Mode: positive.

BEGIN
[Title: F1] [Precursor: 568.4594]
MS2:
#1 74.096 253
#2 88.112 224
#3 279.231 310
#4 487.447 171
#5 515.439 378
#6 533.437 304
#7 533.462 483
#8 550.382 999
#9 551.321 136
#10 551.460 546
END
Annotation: By mass alone: 88.112 C5H14N+, 74.096 C4H12N+. Observed at 3.8 min.

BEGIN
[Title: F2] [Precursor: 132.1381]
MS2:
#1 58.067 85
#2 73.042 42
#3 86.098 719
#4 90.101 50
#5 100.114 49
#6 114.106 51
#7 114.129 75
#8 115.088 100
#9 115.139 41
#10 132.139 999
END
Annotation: Best ion formula, uncertain: C7H18NO+. The call may need more than this one scan. Observed at 5.0 min.

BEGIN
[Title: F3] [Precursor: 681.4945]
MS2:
#1 219.174 909 (C15H23O+)
#2 509.189 107
#3 565.257 81
#4 608.397 54
#5 621.307 333
#6 622.494 58 (C35H70NNaO4P+ (CHNO2 lost))
#7 664.454 161
#8 664.479 78
#9 681.496 999 (precursor)
END
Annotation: Likely the lipid PE-Cer 34:2;O2 (C36H71N2O6P, [M+Na]+). Another ion of the same compound would help confirm this. Estimated probability 0.86. Observed at 5.4 min.

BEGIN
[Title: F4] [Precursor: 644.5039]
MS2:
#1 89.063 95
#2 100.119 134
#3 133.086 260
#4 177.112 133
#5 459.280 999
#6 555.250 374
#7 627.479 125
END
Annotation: Precursor loses NH3 to 627.479. By mass alone: 133.086 C6H13O3+. Observed at 5.5 min.

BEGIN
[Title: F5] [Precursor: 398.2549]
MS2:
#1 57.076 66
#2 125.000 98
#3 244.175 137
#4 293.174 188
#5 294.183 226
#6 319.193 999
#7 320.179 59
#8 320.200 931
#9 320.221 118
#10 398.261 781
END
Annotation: No confident match or formula. Observed at 5.8 min.

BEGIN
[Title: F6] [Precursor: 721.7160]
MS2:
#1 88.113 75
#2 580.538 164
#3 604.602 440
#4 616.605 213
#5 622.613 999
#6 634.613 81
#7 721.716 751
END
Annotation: By mass alone: 88.113 C5H14N+. Tentative formulas, best first: C46H93N2O3+ (61% of fragment height). Observed at 8.2 min.

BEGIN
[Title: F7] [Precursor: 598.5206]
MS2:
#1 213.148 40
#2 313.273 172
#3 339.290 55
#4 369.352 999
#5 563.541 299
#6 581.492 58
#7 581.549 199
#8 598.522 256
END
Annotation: Tentative formulas, best first: C39H68NO3+ (70% of fragment height). If C39H68NO3+: assigned ions: 581.492 C39H65O3+, 369.352 C27H45+, 339.290 C21H39O3+, 313.273 C19H37O3+, 213.148 C12H21O3+. Observed at 8.4 min.

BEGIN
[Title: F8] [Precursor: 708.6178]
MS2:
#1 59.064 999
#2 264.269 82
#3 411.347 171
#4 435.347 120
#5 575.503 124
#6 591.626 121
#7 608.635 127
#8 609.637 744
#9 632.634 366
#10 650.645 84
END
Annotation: The ion is C43H82NO6+. Observed at 8.8 min.

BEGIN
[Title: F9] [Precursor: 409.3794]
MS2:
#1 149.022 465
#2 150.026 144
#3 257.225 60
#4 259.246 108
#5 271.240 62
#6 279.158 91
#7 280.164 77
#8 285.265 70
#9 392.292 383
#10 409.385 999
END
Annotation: No annotation. Observed at 9.8 min.

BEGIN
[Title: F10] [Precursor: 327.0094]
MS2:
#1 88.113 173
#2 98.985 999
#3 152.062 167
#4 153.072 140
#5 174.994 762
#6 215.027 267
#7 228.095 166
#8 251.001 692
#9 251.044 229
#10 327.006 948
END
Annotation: Ion C9H19Cl3O4P+, likely [M+H]+ of C9H18Cl3O4P; structure open. Observed at 11.2 min.

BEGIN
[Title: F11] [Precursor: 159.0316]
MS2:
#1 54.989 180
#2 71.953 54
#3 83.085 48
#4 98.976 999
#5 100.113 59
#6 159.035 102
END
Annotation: Likely inorganic or metal-containing ion. Estimated probability 0.80. Observed at 11.4 min.

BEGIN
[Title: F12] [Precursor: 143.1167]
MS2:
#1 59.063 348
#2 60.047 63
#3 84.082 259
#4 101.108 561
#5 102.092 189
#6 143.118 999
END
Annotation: By mass alone: 102.092 C5H12NO+, 101.108 C5H13N2+. Observed at 12.1 min.

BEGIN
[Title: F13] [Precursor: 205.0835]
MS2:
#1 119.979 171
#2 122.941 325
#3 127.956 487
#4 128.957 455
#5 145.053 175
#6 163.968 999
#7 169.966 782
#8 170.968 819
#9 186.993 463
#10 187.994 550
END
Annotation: No annotation. Observed at 12.2 min.

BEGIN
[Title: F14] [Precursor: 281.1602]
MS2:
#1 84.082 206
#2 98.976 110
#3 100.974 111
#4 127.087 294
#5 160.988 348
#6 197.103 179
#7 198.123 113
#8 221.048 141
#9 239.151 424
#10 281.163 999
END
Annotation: Precursor loses C2H2O to 239.151. Observed at 12.3 min.

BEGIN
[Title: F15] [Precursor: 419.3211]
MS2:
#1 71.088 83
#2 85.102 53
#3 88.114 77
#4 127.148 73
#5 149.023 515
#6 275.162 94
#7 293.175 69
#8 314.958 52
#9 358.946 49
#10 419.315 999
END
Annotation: By mass alone: 127.148 C9H19+, 85.102 C6H13+. Observed at 12.5 min.

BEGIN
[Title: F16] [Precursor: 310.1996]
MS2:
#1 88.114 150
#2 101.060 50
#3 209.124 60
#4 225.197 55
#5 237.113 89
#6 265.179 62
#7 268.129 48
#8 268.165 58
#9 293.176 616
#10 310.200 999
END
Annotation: Precursor loses CH3NO to 265.179. Tentative formulas, best first: C17H28NO4+ (39% of fragment height). Observed at 13.5 min.

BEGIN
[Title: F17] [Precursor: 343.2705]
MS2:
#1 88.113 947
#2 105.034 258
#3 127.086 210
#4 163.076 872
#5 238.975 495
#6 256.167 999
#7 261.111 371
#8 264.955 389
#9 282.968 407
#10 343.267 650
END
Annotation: By mass alone: 88.113 C5H14N+. Tentative formulas, best first: C17H35N4O3+ (51% of fragment height). Observed at 13.7 min.

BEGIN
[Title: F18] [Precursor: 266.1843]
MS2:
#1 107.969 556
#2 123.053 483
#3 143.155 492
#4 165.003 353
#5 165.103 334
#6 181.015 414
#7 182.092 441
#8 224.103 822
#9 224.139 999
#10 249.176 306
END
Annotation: Precursor loses C3H6 to 224.139. By mass alone: 143.155 C8H19N2+. Observed at 15.5 min.

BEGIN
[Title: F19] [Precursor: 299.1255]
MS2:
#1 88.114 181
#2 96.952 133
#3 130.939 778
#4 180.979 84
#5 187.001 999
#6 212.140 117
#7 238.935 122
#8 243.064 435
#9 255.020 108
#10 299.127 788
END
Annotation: Precursor loses C4H8 to 243.064. Observed at 15.8 min.

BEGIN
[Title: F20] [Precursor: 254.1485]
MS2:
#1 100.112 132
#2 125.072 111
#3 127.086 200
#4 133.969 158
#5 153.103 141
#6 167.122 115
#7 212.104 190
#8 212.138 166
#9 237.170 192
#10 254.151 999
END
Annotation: Precursor loses C2H2O to 212.138. By mass alone: 100.112 C6H14N+. Observed at 16.7 min.

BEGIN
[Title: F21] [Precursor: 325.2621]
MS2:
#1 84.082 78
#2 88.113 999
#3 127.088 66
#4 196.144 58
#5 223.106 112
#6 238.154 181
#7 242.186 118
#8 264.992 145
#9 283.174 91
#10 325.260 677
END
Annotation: By mass alone: 127.088 C6H11N2O+, 88.113 C5H14N+, 84.082 C5H10N+. Observed at 16.8 min.

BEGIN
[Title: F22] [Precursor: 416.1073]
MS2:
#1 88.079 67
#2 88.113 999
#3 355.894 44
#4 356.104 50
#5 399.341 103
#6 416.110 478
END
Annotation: By mass alone: 88.113 C5H14N+. Tentative formulas, best first: C23H18N3O3S+ (39% of fragment height). Observed at 17.6 min.

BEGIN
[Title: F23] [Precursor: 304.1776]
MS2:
#1 88.113 74
#2 98.976 87
#3 104.994 74
#4 113.060 999 (C6H9O2+ (C8H17NO4 lost))
#5 183.953 87
#6 199.169 83 (C12H23O2+ (C2H3NO4 lost))
#7 200.094 72
#8 262.982 295
#9 287.148 329 (C14H23O6+ (NH3 lost))
#10 304.176 739 (precursor)
END
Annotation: Likely C=C(C)C(=O)OCCOCCOCCOC(=O)C(=C)C (C14H22O6, [M+NH4]+). Estimated probability 0.72. Observed at 19.4 min.
Structure candidates for C14H22O6 [M+NH4]+, most likely first: C=C(C)C(=O)OCCOCCOCCOC(=O)C(=C)C, p=0.72; not listed, p=0.28

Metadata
Source: Homo sapiens
Sample: treatment: peak exercise; method: reversed-phase LC-MS, positive mode, QTOF; material: plasma; clinical group: scleroderma with PAH
Title: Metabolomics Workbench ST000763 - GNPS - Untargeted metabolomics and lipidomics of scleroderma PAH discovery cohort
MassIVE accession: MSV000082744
